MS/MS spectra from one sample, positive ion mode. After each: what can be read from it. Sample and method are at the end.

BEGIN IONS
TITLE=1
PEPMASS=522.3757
157.1015 23 C12H13+
159.1189 28
161.1319 20 C12H17+
184.0939 68
194.1175 33 C11H16NO2+
212.1272 24 C11H18NO3+
213.1641 28 C16H21+
214.1409 24
227.1800 23 C17H23+
241.1953 26 C18H25+
253.1928 30 C19H25+
255.2095 65 C19H27+
281.2209 30
379.2923 50
397.3097 22 C27H41O2+
468.3449 100 C30H46NO3+ (loss of 3 H2O)
469.3534 31 C27H49O6+ (loss of C3H3N)
486.3488 22
END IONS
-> Likely Leucocholic acid, CC(C)CC(NC(=O)CCC(C)C1CCC2C3C(O)CC4CC(O)CCC4(C)C3CC(O)C12C)C(=O)O or a close isomer (C30H51NO6, [M+H]+). Likely class: Steroids and steroid derivatives. This scan alone may not settle the call. Estimated probability 0.88. tR 5.1 min.
Candidates for C30H51NO6 [M+H]+, with the chance of each: Leucocholic acid, CC(C)CC(NC(=O)CCC(C)C1CCC2C3C(O)CC4CC(O)CCC4(C)C3CC(O)C12C)C(=O)O 0.14 | Ile-CA, CCC(C)C(NC(=O)CCC(C)C1CCC2C3C(O)CC4CC(O)CCC4(C)C3CC(O)C12C)C(=O)O 0.04 | other 0.82

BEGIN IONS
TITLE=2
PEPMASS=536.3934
104.0692 27 C4H10NO2+
180.1003 18 C10H14NO2+
198.1129 44 C10H16NO3+
213.1634 27 C16H21+
216.1231 36 C10H18NO4+
226.1433 30 C12H20NO3+
227.1769 16 C17H23+
228.1590 46 C12H22NO3+
241.1955 22 C18H25+
253.1932 38 C19H25+
255.2111 56 C19H27+
281.2242 17 C21H29+
379.2971 56
380.3024 15
397.3092 20
482.3585 100
483.3611 30
500.3734 29 C31H50NO4+ (loss of 2 H2O)
END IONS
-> Tentative composition C31H54NO6+. Estimated probability 0.76. tR 5.2 min.

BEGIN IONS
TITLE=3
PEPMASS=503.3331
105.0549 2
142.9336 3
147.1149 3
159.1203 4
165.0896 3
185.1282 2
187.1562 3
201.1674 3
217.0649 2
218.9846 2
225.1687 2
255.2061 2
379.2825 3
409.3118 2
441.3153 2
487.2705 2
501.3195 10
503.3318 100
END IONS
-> Tentative composition C28H48NaO6+. tR 5.4 min.

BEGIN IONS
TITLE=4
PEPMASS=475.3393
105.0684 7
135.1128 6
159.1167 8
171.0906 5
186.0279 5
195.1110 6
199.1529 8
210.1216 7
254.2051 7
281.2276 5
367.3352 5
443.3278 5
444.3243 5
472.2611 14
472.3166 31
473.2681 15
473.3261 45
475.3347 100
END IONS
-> The ion is C27H48NaO5+. Another ion of the same compound would help confirm this. tR 5.1 min.

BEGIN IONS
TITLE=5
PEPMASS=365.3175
107.0846 49 C8H11+
109.1006 40 C8H13+
119.0841 36 C9H11+
145.0990 82
147.1133 48
159.1141 98
161.1310 36 C12H17+
171.1154 61 C13H15+
173.1314 67 C13H17+
201.1631 46 C15H21+
213.1635 59 C16H21+
215.1793 51 C16H23+
227.1796 37 C17H23+
253.1945 52 C19H25+
254.2029 48
255.2104 36 C19H27+
281.2240 62 C21H29+ (loss of C6H12)
365.3191 100 precursor
END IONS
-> Tentative composition C27H41+. Estimated probability 0.79. tR 5.4 min.

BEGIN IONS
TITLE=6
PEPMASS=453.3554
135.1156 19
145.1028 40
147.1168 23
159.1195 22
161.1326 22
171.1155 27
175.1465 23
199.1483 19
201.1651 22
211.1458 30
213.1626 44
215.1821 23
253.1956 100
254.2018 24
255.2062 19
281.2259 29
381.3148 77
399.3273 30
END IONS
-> The ion is C27H49O5+. Much of the strong signal is not assigned to this ion. tR 5.1 min.

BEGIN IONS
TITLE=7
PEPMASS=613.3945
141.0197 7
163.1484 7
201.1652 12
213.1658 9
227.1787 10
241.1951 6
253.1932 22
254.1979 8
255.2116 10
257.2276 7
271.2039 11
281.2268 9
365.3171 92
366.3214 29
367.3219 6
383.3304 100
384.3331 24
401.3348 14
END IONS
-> Likely formula C33H56O10 ([M+H]+, ion C33H57O10+). tR 5.2 min.

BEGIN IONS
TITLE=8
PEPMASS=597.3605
113.0959 12 C7H13O+
133.0981 8
141.0191 8 C6H5O4+
145.1009 9 C11H13+
161.1344 10
187.1508 10
199.1436 8
213.1595 11
227.1790 13 C17H23+
239.1775 20 C18H23+
255.2112 13 C19H27+
295.2336 11
349.2886 33
350.2962 13
367.2990 100 C26H39O+
368.3018 31
385.3036 16
595.2691 8
END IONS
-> Tentative composition C32H53O10+. Estimated probability 0.80. tR 5.2 min.

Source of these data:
Source given for the study: animalia
MS platform: maXis
Preparation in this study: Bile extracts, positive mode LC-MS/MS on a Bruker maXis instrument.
Method: positive mode LC-MS/MS, maXis
Material: bile
Dataset: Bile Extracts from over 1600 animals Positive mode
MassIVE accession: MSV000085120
